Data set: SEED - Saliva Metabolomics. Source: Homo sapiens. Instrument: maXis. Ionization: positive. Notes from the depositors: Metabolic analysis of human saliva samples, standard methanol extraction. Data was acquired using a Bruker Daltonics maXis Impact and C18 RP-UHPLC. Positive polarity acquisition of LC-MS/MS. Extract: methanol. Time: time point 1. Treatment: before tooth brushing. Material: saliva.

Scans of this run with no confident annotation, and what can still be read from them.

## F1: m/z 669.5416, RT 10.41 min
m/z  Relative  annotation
106.050  4160  C3H8NO3+
145.061  8833  C5H9N2O3+
163.072  2668  C5H11N2O4+
233.227  2573  C17H29+
251.237  4976  C17H31O+
265.255  1350
280.265  7354  C18H34NO+
281.266  1676
294.280  2847  C19H36NO+
298.275  1602  C18H36NO2+
308.260  10000  C19H34NO2+
309.262  1913
311.296  3018  C20H39O2+
322.276  3782  C20H36NO2+
326.270  3557  C19H36NO3+
395.292  5293  C22H39N2O4+
409.307  1810  C23H41N2O4+
413.302  3958  C22H41N2O5+
427.317  1334  C23H43N2O5+
629.374  5317
630.376  2318
651.531  1765  C38H71N2O6+ (loss of H2O)
-> Ion C38H73N2O7+, likely [M+H]+ of C38H72N2O7; structure open.
Chance of each structure for C38H72N2O7 [M+H]+: CCCCCCCCCCCCCCCC(=O)OC(CCCCCCCC)CCCCCCCC(=O)NCC(=O)NC(CO)C(=O)O (0.20); CC(C)CCCCCCCCCCCCC(=O)OC(CCCCCCCCCCCC(C)C)CC(=O)NCC(=O)NC(CO)C(=O)O (in silico) (0.11); CCCCCCCCCCCCCCC(=O)OC(CCCCCCCCC)CCCCCCCC(=O)NCC(=O)NC(CO)C(=O)O (0.06); other (0.63)

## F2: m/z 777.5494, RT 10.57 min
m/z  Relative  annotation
85.029  179  C4H5O2+
101.071  932  C4H9N2O+
184.074  172
313.275  289  C19H37O3+
337.272  270  C16H37N2O5+
355.070  424
356.066  222
371.099  311  C16H19O10+
495.302  353
497.310  554  C22H45N2O10+
498.313  241
521.307  1770  C24H45N2O10+
522.308  405
523.319  440
524.333  210
709.525  423  C36H73N2O11+ (loss of C4H4O)
711.536  432  C36H75N2O11+ (loss of C4H2O)
712.552  413
774.610  228
775.573  305
775.675  197
777.550  10000  C40H77N2O12+ precursor
-> Ion formula probably C40H77N2O12+.

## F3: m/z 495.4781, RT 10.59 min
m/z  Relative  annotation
69.070  2057  C5H9+
81.071  3807  C6H9+
83.087  4972
95.086  6378  C7H11+
97.101  10000  C7H13+
107.087  1931
109.101  3994  C8H13+
111.118  4344  C8H15+
119.085  1492  C9H11+
121.102  3708  C9H13+
125.095  1653
125.134  1806  C9H17+
135.117  3736  C10H15+
149.132  4726
153.130  1798
163.149  3222  C12H19+
441.445  2489
459.456  4162
460.461  2085
477.468  3708  C32H61O2+ (loss of H2O)
478.470  1464
493.233  1729
-> Tentatively the lipid FA 32:1;O (C32H62O3, [M+H]+).

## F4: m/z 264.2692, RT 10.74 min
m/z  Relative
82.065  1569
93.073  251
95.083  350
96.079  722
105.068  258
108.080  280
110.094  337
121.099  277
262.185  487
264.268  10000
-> Ion formula probably C18H34N+. This scan alone may not settle the call.

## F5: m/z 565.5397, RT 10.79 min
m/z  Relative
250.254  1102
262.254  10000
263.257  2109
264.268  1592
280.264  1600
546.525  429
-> Likely the lipid Cer 36:2;O2 (C36H69NO3, [M+H]+). What was isolated is the M+1 isotope of that ion.

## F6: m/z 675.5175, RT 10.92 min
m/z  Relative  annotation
293.209  1422  C16H30NaO3+
294.210  425
295.217  216
321.241  604  C18H34NaO3+
355.281  162
365.267  539  C20H38NaO4+
367.280  149
381.299  217  C21H42NaO4+
383.317  618  C23H43O4+
397.297  184  C23H41O5+
405.305  154
419.279  854  C23H40NaO5+
420.281  330
421.294  203  C23H42NaO5+
567.493  162
587.463  876
588.481  342
589.481  222  C35H66NaO5+ (loss of C4H6O2)
672.597  276
673.499  475
673.575  333
675.517  10000  C39H72NaO7+ precursor
-> Ion formula probably C39H72NaO7+.

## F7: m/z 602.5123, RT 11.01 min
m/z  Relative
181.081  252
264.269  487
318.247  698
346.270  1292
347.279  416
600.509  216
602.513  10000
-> Ion formula C36H69NNaO4+; adduct and structure open. Another ion of the same compound would help confirm this.

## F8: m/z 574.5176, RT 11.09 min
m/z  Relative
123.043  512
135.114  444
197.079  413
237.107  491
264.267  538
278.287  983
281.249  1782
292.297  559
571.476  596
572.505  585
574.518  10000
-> Ion formula probably C35H69NNaO3+. Another ion of the same compound would help confirm this.
